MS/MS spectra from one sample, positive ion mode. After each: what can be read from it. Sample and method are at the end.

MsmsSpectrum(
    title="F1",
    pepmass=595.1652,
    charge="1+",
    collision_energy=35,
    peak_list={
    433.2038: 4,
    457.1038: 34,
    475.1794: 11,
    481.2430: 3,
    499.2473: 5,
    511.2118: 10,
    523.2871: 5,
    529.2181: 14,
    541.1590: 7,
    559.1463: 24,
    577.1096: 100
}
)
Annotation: Tentative composition C27H31O15+. Some main peaks are unassigned, so the spectrum may be mixed. Retention time: 37.7 min.

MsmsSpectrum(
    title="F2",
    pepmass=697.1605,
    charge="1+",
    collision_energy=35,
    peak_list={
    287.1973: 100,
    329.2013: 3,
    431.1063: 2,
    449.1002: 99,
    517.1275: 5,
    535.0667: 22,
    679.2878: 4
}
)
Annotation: Tentative composition C30H33O19+. This scan alone may not settle the call. Retention time: 37.7 min.

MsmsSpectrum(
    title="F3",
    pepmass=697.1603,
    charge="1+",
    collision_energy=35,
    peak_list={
    287.0539: (100, "C15H11O6+"),
    329.2001: 6,
    449.1446: (56, "C22H25O10+"),
    517.1791: 6,
    534.9768: 19
}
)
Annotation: Tentative composition C30H33O19+. Estimated probability 0.55. Retention time: 38.2 min.
Candidates, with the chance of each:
  Cyanidin 3-O-(6''-malonyl-3''-glucosyl-glucoside), O=C(O)CC(=O)OCC1OC(Oc2cc3c(O)cc(O)cc3[o+]c2-c2ccc(O)c(O)c2)C(O)C(OC2OC(CO)C(O)C(O)C2O)C1O as [M]+: 0.19
  Luteolin 7-O-(6''-O-malonyl)-diglucoside, O=C(O)CC(=O)OCC1OC(OCC2OC(Oc3cc(O)c4c(=O)cc(-c5ccc(O)c(O)c5)oc4c3)C(O)C(O)C2O)C(O)C(O)C1O as [M+H]+: 0.04
  none of these: 0.77

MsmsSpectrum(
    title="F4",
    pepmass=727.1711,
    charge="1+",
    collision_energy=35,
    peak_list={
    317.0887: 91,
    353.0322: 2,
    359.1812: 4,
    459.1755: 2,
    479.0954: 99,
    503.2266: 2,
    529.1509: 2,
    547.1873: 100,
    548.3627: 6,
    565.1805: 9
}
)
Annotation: Candidate ion formulas, none certain: C23H41N2O20P2+, score 0.16. Retention time: 39.2 min.

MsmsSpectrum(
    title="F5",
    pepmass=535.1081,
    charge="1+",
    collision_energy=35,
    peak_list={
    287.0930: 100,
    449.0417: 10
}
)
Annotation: Tentative composition C24H23O14+. This scan alone may not settle the call. Retention time: 39.5 min.

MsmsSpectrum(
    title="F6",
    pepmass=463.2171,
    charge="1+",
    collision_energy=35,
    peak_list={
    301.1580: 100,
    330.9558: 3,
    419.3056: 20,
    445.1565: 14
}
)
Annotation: No annotation. Retention time: 39.7 min.

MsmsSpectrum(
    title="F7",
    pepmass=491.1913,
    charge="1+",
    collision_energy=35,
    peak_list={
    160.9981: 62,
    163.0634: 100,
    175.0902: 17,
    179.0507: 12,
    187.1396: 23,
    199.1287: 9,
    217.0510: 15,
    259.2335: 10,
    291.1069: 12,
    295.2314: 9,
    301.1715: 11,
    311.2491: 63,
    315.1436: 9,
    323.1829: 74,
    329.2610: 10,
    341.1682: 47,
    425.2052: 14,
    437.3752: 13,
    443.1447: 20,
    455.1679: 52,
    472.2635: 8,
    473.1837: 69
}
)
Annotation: Candidate ion formulas, none certain: C24H29F2N4O3S+, score 0.27. Retention time: 40.2 min.

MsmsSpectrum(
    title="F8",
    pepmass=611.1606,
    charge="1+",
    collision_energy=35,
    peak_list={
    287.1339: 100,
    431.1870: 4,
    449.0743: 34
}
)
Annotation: Tentative composition C27H31O16+. This scan alone may not settle the call. Retention time: 42.0 min.

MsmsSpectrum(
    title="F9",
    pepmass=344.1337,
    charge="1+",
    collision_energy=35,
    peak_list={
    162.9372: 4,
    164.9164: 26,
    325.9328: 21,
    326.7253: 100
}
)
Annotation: Ion formula C15H22NO8+; adduct and structure open. This scan alone may not settle the call. Some main peaks are unassigned, so the spectrum may be mixed. Retention time: 42.4 min.

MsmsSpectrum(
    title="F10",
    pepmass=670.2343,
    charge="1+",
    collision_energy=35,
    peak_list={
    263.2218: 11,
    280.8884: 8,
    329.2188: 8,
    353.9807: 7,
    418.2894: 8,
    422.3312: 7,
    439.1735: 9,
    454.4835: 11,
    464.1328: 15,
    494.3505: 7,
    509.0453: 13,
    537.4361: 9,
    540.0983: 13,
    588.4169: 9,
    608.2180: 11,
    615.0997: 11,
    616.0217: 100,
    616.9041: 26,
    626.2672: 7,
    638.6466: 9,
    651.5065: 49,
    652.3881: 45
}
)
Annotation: Tentative composition C30H40NO16+. Some main peaks are unassigned, so the spectrum may be mixed. Retention time: 42.5 min.

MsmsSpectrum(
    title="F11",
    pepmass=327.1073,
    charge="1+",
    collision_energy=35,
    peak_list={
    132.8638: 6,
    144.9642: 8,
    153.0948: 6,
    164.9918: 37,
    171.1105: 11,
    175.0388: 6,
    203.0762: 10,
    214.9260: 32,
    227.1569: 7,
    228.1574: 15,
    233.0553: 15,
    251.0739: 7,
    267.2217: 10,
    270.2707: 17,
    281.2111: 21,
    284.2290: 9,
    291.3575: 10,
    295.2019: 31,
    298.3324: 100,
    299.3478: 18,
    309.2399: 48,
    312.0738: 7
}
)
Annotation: Tentative composition C15H19O8+. This ion alone may not settle the call. Some main peaks are unassigned, so the spectrum may be mixed. Retention time: 42.6 min.

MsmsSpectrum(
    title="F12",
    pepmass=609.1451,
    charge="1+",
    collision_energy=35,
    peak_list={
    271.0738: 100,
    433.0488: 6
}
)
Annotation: Tentative composition C27H29O16+. This scan alone may not settle the call. Retention time: 42.6 min.

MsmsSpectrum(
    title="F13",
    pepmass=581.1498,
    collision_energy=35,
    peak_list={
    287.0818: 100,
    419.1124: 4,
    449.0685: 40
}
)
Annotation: Tentative composition C26H29O15+. This scan alone may not settle the call. Some main peaks are unassigned, so the spectrum may be mixed. Retention time: 43.3 min.

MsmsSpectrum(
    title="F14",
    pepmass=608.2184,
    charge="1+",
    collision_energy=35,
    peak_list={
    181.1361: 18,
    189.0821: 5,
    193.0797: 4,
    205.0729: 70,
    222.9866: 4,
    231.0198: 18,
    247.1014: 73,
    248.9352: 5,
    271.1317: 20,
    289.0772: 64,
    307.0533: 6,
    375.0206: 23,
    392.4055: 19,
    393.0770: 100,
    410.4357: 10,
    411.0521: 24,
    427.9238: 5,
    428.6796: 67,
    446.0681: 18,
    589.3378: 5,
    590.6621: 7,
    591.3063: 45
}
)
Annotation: Tentative composition C25H38NO16+. Retention time: 43.3 min.

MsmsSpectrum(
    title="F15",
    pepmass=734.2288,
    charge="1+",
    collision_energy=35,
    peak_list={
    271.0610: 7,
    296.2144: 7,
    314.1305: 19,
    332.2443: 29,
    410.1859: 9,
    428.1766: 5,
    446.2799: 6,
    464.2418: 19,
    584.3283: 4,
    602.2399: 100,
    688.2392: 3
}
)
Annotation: Candidate ion formulas, none certain: C35H44NO12S2+, score 0.10. Retention time: 43.5 min.

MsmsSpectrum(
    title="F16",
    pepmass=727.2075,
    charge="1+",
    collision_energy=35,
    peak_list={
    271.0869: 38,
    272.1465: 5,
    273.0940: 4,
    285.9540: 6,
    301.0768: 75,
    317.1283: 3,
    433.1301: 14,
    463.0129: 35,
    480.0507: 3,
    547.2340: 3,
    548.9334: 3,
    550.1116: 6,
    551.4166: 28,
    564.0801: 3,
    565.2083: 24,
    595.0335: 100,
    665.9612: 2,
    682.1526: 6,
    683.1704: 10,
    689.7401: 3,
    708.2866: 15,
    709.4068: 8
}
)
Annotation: Candidate ion formulas, none certain: C24H43N2O21S+, score 0.15. Retention time: 44.7 min.

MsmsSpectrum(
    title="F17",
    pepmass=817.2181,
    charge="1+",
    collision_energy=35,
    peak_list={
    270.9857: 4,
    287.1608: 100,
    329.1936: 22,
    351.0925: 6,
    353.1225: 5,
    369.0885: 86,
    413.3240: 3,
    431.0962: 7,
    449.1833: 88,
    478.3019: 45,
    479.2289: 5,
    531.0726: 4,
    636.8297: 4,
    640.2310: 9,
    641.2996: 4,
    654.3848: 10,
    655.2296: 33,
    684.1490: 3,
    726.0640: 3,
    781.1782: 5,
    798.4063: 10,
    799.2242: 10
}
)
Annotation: Tentative composition C38H41O20+. This scan alone may not settle the call. Retention time: 44.9 min.

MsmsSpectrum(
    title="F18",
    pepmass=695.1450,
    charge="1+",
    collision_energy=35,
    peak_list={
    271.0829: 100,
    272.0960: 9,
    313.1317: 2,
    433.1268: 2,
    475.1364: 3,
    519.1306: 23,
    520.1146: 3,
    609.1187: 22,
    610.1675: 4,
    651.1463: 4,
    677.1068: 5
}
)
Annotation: Tentative composition C30H31O19+. This scan alone may not settle the call. Retention time: 45.4 min.

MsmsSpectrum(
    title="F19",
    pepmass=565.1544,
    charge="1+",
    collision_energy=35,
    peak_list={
    271.0809: (100, "C12H15O7+"),
    403.1113: 3,
    433.1335: (43, "C18H25O12+")
}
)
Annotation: Tentative composition C26H29O14+. Estimated probability 0.66. Retention time: 45.9 min.

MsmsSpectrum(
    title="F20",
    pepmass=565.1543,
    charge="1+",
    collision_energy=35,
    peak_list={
    271.0752: (100, "C19H11O2+"),
    403.0397: 3,
    433.0294: 41
}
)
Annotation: Tentative composition C26H29O14+. Estimated probability 0.85. Retention time: 45.9 min.
Candidates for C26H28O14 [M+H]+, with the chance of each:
  CC(=O)OCC1OC(OC2=CC(=O)c3c(O)c(C)c(C)c(O)c3C2=O)C(OC(C)=O)C(OC(C)=O)C1OC(C)=O: 0.18
  none of these: 0.82

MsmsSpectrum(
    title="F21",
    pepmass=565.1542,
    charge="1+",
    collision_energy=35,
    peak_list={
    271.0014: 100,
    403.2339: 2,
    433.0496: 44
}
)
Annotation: Tentative composition C26H29O14+. This scan alone may not settle the call. Estimated probability 0.83. Retention time: 45.9 min.
Candidates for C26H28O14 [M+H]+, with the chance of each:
  CC(=O)OCC1OC(OC2=CC(=O)c3c(O)c(C)c(C)c(O)c3C2=O)C(OC(C)=O)C(OC(C)=O)C1OC(C)=O: 0.13
  none of these: 0.87

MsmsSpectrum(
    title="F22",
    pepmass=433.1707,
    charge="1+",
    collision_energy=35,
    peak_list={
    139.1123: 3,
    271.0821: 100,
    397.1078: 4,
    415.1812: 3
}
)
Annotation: Candidate ion formulas, none certain: C19H29O11+, score 0.85. The first would be C19H28O11 as [M+H]+. Retention time: 46.0 min.

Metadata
Listed for the study as a whole: Petroselinum crispum, blank sample
Mass spectrometer: LTQ-FT (Thermo Fisher Scientific)
Sample metadata: organism: Petroselinum crispum; tissue: shoot; cultivar: Paramount; treatment: greenhouse grown, 34S labeled
Study: LC-MS analysis of parsley
Repository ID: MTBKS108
